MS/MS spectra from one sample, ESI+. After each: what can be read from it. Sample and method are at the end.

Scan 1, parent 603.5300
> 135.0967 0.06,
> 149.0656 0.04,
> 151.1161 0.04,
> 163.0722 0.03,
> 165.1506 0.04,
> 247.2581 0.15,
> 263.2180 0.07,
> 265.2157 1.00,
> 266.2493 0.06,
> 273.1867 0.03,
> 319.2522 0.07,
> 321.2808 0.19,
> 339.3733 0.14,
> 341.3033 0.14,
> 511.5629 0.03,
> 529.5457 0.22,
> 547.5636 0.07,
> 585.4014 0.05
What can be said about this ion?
Ion formula probably C39H71O4+. tR 4471 s.

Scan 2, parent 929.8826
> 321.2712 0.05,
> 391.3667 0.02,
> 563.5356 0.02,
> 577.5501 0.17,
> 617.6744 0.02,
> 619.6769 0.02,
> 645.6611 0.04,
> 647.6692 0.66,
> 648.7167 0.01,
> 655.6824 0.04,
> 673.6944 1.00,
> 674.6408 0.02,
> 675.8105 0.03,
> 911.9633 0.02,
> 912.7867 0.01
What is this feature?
Ion formula probably C61H117O5+. A better scan would help confirm this. Much of the strong signal is not assigned to this ion. tR 4459 s.

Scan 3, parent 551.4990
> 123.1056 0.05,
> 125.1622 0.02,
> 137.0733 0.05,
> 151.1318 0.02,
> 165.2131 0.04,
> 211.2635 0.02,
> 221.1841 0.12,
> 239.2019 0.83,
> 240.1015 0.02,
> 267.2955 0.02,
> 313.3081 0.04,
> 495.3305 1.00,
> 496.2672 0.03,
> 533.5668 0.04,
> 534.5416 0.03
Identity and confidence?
The ion is C35H67O4+. A better scan would help confirm this. tR 4497 s.

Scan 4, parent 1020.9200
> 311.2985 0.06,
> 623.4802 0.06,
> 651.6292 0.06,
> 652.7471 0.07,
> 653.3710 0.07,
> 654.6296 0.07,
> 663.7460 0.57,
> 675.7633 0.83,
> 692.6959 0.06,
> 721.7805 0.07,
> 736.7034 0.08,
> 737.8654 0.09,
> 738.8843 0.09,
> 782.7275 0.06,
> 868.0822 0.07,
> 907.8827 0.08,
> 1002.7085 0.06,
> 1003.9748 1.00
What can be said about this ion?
Ion formula probably C67H122NO5+. This ion alone may not settle the call. tR 4440 s.

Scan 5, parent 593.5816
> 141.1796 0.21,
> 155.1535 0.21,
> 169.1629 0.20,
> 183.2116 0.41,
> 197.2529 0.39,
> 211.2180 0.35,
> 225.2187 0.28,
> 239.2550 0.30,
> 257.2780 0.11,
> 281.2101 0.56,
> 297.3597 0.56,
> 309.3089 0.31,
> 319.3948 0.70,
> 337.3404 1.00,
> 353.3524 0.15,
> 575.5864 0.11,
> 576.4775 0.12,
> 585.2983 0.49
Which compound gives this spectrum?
Ion formula probably C39H77O3+. A better scan would help confirm this. Much of the strong signal is not assigned to this ion. tR 4494 s.

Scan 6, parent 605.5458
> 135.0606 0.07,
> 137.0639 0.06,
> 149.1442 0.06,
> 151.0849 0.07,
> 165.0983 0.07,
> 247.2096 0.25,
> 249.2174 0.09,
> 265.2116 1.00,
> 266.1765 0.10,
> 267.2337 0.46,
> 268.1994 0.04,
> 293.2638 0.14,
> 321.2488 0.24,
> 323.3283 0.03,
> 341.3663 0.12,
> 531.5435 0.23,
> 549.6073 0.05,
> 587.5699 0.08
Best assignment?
The ion is C39H73O4+. A better scan would help confirm this. tR 4491 s.

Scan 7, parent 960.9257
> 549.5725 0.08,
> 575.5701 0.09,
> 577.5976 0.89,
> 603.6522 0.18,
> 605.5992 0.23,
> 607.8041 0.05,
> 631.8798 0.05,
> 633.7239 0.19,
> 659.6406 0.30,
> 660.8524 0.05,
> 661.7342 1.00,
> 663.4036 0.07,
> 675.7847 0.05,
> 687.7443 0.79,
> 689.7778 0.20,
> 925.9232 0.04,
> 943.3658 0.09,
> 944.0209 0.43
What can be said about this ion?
Ion formula probably C62H122NO5+. A better scan would help confirm this. tR 4489 s.

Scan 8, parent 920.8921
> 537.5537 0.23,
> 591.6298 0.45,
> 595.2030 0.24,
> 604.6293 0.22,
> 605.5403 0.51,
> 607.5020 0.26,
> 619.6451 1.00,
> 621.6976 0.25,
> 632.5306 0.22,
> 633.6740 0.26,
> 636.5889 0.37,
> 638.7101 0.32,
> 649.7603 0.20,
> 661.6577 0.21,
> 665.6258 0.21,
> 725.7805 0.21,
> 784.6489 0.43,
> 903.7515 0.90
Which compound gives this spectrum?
Ion formula probably C59H118NO5+. A better scan would help confirm this. tR 4474 s.

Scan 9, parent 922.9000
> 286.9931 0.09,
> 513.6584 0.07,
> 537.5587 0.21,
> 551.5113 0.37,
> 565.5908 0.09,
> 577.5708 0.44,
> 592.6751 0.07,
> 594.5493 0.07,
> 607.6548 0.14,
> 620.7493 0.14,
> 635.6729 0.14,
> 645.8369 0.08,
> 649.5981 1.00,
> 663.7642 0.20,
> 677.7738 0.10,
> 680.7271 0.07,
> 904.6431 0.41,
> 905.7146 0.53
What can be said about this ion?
Ion formula probably C59H118NO5+. What was isolated is the M+2 isotope of that ion. tR 4480 s.

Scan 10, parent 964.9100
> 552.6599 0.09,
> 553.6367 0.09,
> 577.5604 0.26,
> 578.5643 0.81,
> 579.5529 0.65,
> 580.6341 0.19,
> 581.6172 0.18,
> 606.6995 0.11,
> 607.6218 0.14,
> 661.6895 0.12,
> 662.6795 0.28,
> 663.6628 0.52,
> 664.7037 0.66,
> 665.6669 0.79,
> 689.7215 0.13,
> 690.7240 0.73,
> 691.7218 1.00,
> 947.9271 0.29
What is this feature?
Ion formula probably C61H120NO6+. What was isolated is the M+2 isotope of that ion. tR 4447 s.

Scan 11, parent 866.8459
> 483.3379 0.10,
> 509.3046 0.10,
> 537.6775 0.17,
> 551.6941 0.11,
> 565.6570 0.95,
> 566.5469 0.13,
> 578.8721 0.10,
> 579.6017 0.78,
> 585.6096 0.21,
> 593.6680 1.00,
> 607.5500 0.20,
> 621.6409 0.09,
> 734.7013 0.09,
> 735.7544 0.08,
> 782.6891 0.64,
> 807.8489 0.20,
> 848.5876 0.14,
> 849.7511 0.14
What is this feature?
Ion formula probably C55H112NO5+. A better scan would help confirm this. tR 4482 s.

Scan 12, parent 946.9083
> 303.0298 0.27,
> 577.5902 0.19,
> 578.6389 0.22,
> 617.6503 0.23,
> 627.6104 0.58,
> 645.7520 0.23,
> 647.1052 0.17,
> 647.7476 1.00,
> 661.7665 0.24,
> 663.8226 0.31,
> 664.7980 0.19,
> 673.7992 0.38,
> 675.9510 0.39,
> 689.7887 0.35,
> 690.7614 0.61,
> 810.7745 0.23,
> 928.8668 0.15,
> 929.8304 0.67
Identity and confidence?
Ion formula probably C61H120NO5+. A better scan would help confirm this. tR 4444 s.

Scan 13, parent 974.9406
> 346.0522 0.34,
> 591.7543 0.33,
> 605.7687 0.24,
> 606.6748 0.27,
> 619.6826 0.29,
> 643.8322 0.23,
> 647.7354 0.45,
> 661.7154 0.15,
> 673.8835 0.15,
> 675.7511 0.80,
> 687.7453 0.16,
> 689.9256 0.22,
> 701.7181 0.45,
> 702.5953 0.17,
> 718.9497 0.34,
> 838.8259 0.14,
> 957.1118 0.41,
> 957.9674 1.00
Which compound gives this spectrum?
Ion formula probably C63H124NO5+. A better scan would help confirm this. tR 4515 s.

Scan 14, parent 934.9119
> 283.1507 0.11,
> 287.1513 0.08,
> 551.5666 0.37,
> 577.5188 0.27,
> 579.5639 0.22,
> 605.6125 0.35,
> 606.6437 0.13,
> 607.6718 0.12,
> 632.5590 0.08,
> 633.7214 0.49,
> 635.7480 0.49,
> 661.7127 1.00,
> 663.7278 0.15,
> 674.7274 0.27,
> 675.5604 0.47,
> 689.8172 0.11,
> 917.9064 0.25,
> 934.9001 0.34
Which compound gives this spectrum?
Ion formula probably C60H120NO5+. A better scan would help confirm this. tR 4527 s.

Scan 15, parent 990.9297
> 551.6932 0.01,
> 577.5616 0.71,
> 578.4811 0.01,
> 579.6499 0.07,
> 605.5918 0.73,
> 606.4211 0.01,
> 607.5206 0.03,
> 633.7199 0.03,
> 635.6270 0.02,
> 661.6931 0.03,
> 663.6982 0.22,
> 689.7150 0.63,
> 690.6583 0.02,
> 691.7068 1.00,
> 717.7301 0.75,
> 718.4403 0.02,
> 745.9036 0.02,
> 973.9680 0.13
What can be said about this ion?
Ion formula probably C63H124NO6+. A better scan would help confirm this. tR 4505 s.

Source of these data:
Source: Homo sapiens
Instrument: LTQ Orbitrap Velos
Study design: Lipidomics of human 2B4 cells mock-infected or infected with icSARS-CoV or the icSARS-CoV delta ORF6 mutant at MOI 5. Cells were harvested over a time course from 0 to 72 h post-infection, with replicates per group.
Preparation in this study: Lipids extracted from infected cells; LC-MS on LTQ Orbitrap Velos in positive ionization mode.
Sample: treatment: icSARS-CoV delta ORF6 mutant infection; time: 60 h post-infection; dose: MOI 5; material: cells; method: lipidomics, positive ionization, LTQ Orbitrap Velos; strain: 2B4
Study: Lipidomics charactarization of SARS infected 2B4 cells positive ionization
Keywords: proteomics
